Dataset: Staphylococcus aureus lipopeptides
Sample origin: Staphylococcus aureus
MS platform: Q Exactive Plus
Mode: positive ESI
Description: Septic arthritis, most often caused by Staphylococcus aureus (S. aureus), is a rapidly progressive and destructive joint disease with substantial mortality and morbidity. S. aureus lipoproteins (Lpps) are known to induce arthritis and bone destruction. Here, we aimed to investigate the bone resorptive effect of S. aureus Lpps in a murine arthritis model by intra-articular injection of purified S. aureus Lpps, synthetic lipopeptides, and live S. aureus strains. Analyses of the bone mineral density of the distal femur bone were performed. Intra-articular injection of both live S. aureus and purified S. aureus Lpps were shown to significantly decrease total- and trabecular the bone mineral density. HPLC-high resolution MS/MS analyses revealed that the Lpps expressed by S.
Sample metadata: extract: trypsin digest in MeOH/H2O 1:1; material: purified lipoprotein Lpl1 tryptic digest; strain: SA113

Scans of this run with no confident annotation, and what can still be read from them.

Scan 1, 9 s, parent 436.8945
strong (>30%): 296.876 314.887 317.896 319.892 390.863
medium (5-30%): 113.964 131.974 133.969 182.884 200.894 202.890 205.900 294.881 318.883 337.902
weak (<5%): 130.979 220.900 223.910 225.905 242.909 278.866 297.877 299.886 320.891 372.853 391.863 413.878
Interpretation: Reads as inorganic or metal-containing ion.

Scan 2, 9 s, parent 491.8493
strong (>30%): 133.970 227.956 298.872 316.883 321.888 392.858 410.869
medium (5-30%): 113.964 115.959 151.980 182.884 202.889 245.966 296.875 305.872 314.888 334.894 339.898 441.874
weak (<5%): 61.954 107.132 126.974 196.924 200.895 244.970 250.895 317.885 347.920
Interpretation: Reads as inorganic or metal-containing ion.

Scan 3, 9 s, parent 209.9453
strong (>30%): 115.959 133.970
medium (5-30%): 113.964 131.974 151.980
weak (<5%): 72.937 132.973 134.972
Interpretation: Reads as inorganic or metal-containing ion.

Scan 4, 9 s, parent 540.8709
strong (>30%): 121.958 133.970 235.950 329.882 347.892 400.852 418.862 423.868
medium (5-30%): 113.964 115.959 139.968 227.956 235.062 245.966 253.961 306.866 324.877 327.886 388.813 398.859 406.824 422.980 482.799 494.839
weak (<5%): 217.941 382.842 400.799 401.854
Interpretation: Reads as inorganic or metal-containing ion.

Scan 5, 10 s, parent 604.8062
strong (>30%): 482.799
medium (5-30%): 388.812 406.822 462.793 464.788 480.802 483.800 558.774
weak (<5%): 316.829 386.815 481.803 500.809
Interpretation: Reads as inorganic or metal-containing ion.

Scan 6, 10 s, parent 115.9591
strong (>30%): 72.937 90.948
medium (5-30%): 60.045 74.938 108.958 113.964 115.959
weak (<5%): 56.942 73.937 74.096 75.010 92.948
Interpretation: Reads as inorganic or metal-containing ion.

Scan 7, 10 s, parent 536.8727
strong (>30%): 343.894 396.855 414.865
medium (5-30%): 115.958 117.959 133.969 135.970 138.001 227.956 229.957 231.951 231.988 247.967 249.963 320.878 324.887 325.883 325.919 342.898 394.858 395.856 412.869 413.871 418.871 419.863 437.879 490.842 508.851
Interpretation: Reads as inorganic or metal-containing ion.

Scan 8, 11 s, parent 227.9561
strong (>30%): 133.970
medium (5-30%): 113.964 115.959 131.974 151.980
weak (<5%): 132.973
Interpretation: Reads as inorganic or metal-containing ion.

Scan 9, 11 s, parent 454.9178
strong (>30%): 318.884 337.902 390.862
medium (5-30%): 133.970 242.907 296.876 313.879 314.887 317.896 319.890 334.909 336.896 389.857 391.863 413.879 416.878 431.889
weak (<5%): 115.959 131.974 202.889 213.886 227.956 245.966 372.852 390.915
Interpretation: Reads as inorganic or metal-containing ion.

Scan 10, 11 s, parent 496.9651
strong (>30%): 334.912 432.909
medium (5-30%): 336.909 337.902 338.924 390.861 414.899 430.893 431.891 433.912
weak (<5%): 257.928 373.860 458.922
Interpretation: Reads as inorganic or metal-containing ion.

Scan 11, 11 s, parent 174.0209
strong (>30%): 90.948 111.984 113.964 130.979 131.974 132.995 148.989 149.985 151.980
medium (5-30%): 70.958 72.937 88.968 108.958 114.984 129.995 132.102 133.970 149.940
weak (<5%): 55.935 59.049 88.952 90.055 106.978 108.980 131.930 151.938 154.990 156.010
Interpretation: Reads as inorganic or metal-containing ion.

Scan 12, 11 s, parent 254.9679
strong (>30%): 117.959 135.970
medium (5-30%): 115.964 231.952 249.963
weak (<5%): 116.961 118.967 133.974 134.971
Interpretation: Reads as inorganic or metal-containing ion.

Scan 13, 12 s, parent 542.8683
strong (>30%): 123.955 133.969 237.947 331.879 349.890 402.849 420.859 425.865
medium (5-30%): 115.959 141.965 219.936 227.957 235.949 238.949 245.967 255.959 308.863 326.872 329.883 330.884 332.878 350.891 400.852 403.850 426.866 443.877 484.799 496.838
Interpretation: Reads as inorganic or metal-containing ion.

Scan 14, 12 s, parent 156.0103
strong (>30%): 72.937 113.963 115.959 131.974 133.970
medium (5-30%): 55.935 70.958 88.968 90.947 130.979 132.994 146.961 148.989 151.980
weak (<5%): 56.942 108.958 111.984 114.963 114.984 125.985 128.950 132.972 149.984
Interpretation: Reads as inorganic or metal-containing ion.

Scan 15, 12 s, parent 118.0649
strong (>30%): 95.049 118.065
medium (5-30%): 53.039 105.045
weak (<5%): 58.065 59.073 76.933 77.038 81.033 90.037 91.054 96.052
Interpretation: Ion formula probably C8H8N+.

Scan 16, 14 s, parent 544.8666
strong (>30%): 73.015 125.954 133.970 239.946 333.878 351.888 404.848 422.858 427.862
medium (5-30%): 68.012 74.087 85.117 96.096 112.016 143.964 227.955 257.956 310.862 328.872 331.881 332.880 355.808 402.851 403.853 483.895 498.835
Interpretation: Reads as inorganic or metal-containing ion.

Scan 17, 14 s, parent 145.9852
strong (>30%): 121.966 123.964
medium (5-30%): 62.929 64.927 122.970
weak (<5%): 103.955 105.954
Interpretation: Reads as inorganic or metal-containing ion.

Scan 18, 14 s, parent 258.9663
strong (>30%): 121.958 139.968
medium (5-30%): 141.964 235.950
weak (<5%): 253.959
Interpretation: Reads as inorganic or metal-containing ion.

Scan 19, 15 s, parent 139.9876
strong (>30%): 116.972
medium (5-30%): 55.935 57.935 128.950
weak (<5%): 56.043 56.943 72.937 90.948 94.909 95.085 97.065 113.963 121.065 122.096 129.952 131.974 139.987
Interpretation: Reads as inorganic or metal-containing ion.
